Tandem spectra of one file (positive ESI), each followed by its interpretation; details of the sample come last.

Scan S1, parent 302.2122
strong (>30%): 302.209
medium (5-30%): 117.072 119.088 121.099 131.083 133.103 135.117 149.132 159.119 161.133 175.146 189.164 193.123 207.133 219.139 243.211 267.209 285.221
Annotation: Tentative composition C19H28NO2+. This scan alone may not settle the call. Elutes at 8.9 min.

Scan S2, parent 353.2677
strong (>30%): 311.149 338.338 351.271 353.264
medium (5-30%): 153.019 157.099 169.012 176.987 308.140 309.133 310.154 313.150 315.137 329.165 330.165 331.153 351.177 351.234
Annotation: The ion is C19H38NaO4+. Another ion of the same compound would help confirm this. Some main peaks are unassigned, so the spectrum may be mixed. Elutes at 9.3 min.

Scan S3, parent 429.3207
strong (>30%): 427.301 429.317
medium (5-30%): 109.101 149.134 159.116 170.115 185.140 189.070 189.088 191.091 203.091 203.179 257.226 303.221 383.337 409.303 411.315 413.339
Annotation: Tentative composition C24H45O6+. Elutes at 11.6 min.

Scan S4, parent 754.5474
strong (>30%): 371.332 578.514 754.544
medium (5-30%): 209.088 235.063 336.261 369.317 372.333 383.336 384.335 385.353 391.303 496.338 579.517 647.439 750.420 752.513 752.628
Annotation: Likely formula C40H77NO10 ([M+Na]+, ion C40H77NNaO10+). Another ion of the same compound would help confirm this. Elutes at 11.7 min.

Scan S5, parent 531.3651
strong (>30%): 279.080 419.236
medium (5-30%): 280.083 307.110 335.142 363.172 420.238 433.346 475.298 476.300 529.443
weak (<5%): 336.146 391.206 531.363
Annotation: Likely formula C32H51O4P ([M+H]+, ion C32H52O4P+). Elutes at 12.6 min.
Candidates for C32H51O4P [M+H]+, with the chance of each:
  CCOP(=O)(Oc1c(C(C)(C)C)cc(C)cc1C(C)(C)C)Oc1c(C(C)(C)C)cc(C)cc1C(C)(C)C (in silico): 0.09
  bis(2,4-ditert-butyl-6-methylphenyl) ethyl phosphate, CCOP(=O)(Oc1c(C)cc(C(C)(C)C)cc1C(C)(C)C)Oc1c(C)cc(C(C)(C)C)cc1C(C)(C)C: 0.08
  not listed: 0.83
Peak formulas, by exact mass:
  307.110 = C16H20O4P+
  335.142 = C18H24O4P+
  363.172 = C20H28O4P+
  391.206 = C22H32O4P+
  419.236 = C24H36O4P+
  475.298 = C28H44O4P+
  531.363 = C32H52O4P+ precursor

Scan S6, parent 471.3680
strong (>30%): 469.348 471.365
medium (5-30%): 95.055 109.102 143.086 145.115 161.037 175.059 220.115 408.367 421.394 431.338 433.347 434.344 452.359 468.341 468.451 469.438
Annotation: Tentative composition C27H51O6+. Elutes at 12.9 min.

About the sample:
Source: Cyanobacteria
Instrument: maXis
Study design: A crude extract library of field-collected marine cyanobacteria from Panama and the Red Sea, profiled by LC-MS/MS for natural product discovery. Each run is a different field collection, with no designed comparison between groups.
Preparation in this study: Crude extracts of field-collected cyanobacteria analysed by LC-MS/MS on a Bruker maXis instrument.
Method: maXis LC-MS/MS
Material: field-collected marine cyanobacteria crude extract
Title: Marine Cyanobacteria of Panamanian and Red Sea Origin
